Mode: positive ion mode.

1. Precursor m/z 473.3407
89.0584,21.5
95.0827,4.0
131.0673,2.2
133.0854,21.5
157.1309,2.1
171.1396,5.2
175.0993,4.6
175.1278,2.0
177.1093,11.5
199.1246,3.9
221.1395,3.9
227.2006,7.4 (C14H27O2+)
311.2940,100.0 (C20H39O2+)
312.2991,15.4
313.3100,2.7
324.3256,2.1
ID: Likely Phylloquinone, CC(=CCC1=C(C)C(=O)c2ccccc2C1=O)CCCC(C)CCCC(C)CCCC(C)C or a close isomer (C31H46O2, [M+Na]+). A better scan would help confirm this. Confidence 0.70. RT = 8.0 min.
Ranked candidates for C31H46O2 [M+Na]+: Phylloquinone, CC(=CCC1=C(C)C(=O)c2ccccc2C1=O)CCCC(C)CCCC(C)CCCC(C)C 0.36; other 0.64

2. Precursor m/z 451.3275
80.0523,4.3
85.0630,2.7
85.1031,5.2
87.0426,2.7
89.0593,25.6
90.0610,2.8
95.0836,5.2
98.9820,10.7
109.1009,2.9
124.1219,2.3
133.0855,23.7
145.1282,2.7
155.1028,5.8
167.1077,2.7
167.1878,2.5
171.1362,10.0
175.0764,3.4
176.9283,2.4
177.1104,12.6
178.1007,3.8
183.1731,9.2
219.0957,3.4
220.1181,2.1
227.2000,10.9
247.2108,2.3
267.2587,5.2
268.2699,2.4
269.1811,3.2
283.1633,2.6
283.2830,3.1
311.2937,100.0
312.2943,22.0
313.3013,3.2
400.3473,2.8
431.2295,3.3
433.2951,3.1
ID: By mass alone: 89.0593 C4H9O2+. Candidate ion formulas, none certain: C23H47O8+ 0.21. RT = 8.0 min

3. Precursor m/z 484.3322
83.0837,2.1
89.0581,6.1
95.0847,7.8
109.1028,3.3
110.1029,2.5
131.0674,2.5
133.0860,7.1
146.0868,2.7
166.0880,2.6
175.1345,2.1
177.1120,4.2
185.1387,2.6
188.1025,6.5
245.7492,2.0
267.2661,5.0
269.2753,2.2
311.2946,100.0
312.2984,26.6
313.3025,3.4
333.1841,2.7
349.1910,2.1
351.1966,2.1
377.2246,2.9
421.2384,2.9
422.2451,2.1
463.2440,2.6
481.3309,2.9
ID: By mass alone: 133.0860 C6H13O3+, 95.0847 C7H11+. RT = 8.0 min

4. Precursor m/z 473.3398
87.0445,2.1
89.0580,19.1
90.0626,3.4
102.0651,4.0
117.0893,2.9
133.0848,20.4
155.0982,3.2
175.0991,2.4
177.1105,9.2
178.1127,2.3
221.1383,3.1
227.2015,2.5
267.2729,2.6
311.2939,100.0 (C20H39O2+)
312.2960,28.7
313.3023,2.4
416.2489,2.3
471.3309,2.4
ID: [M+Na]+ of C31H46O2; a weak lead is Phylloquinone, CC(=CCC1=C(C)C(=O)c2ccccc2C1=O)CCCC(C)CCCC(C)CCCC(C)C or something close to it. A better scan would help confirm this. Confidence 0.70. RT = 8.0 min.
Ranked candidates for C31H46O2 [M+Na]+: Phylloquinone, CC(=CCC1=C(C)C(=O)c2ccccc2C1=O)CCCC(C)CCCC(C)CCCC(C)C 0.37; Cc1c2c(c3ccccc3c1O)OC(C)(CCCC(C)CCCC(C)CCCC(C)C)C=C2 0.03; other 0.60

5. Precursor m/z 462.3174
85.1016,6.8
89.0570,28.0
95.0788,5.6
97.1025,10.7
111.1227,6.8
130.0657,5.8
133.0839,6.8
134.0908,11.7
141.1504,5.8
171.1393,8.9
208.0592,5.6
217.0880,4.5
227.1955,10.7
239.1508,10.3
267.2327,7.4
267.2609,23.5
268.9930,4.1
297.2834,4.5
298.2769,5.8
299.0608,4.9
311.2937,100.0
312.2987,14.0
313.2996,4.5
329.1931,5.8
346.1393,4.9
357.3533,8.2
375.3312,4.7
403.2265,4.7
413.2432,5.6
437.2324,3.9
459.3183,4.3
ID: By mass alone: 130.0657 C9H8N+, 85.1016 C6H13+. RT = 8.0 min

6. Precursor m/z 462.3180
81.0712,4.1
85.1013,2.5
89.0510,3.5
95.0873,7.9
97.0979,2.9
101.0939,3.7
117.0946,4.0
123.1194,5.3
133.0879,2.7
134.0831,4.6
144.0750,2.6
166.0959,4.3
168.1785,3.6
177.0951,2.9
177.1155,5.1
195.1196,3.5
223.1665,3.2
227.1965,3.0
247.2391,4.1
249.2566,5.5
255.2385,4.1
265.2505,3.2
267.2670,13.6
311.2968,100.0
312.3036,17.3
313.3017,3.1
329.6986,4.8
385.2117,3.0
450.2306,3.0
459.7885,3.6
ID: Tentative composition C27H44NO5+. A better scan would help confirm this. RT = 8.0 min

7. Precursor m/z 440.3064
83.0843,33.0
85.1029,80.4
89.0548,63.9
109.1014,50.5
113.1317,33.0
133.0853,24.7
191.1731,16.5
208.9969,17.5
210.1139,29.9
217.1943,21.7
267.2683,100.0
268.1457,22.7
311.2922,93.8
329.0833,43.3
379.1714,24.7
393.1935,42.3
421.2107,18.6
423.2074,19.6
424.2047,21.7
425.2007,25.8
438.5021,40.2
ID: By mass alone: 113.1317 C8H17+, 109.1014 C8H13+. RT = 8.0 min

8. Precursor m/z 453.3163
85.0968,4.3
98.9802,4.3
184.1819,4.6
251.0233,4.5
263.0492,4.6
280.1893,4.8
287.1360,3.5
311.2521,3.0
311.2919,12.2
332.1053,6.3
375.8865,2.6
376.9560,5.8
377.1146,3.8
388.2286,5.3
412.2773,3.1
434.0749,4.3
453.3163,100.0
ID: Tentative composition C24H46NaO6+. A better scan would help confirm this. RT = 8.1 min

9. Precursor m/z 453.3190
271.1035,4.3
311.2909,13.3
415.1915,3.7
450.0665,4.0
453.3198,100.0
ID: Tentative composition C24H46NaO6+. Another ion of the same compound would help confirm this. RT = 8.1 min

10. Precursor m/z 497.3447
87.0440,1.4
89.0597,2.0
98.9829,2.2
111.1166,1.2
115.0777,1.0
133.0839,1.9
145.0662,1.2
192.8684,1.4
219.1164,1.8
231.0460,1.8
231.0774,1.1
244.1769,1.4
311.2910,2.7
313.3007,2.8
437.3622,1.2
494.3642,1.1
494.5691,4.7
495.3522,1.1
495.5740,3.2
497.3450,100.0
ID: Tentative composition C26H50NaO7+. Another ion of the same compound would help confirm this. RT = 8.1 min

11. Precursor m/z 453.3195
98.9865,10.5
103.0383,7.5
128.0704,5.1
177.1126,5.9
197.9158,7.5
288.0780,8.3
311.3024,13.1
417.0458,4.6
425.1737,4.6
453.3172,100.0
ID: Tentative composition C26H45O6+. A better scan would help confirm this. RT = 8.1 min

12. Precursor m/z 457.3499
175.1289,3.6
179.1192,3.6
183.8586,3.6
267.2667,3.6
309.2802,3.2
311.2956,100.0 (C20H39O2+)
312.2538,3.4
312.2920,13.2
441.3702,3.2
454.3193,7.0
455.3251,11.8
457.3533,82.7 (C26H49O6+ (precursor))
ID: Tentative composition C26H49O6+. A better scan would help confirm this. Confidence 0.85. RT = 8.1 min

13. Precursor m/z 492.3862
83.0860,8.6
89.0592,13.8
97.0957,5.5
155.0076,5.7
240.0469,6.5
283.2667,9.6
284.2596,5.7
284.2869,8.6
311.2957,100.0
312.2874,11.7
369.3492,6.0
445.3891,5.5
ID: Candidate ion formulas, none certain: C30H54NO2S+ 0.65. The first would be C30H53NO2S as [M+H]+. Assuming C30H54NO2S+: fragments: 369.3492 C27H45+, 312.2874 C19H38NO2+, 311.2957 C20H39O2+, 284.2596 C17H34NO2+, 83.0860 C6H11+. RT = 8.1 min

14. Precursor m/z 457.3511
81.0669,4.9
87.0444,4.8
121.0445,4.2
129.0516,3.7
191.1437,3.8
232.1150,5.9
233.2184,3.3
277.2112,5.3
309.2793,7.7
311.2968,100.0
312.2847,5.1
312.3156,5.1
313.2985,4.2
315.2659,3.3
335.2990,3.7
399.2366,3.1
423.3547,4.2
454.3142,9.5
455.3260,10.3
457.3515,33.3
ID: Tentative composition C26H49O6+. A better scan would help confirm this. RT = 8.1 min

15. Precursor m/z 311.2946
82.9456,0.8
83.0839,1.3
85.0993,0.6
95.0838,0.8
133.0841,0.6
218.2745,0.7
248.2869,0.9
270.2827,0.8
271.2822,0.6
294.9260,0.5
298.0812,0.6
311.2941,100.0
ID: Tentative composition C20H39O2+. RT = 8.1 min

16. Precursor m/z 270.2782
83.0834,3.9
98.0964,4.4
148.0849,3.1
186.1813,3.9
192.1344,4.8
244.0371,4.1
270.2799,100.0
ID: Ion formula C17H36NO+; adduct and structure open. A better scan would help confirm this. RT = 8.2 min

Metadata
Species: Homo sapiens
Instrument: maXis impact HD
Method: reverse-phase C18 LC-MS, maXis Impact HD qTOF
Material: stool (fecal swab)
Extract: 90% ethanol-water
Project: American Gut Phase 1 - Metabolomics
